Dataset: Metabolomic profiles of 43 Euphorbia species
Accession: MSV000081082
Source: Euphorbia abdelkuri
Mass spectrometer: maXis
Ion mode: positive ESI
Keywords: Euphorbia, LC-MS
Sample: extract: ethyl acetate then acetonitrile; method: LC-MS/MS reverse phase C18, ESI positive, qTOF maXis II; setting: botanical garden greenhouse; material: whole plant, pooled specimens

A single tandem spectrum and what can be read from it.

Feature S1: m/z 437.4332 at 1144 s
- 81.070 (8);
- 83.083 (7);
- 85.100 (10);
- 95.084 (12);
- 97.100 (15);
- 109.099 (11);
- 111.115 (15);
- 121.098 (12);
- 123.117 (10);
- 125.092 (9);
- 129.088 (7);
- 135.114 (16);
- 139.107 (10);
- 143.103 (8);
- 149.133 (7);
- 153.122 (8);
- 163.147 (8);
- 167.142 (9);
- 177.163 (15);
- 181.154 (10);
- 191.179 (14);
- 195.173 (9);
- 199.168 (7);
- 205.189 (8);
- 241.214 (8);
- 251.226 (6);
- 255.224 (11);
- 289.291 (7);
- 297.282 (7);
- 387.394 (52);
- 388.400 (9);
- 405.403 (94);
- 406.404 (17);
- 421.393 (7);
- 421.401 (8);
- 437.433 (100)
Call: Ion formula probably C29H57O2+. Much of the strong signal is not assigned to this ion.
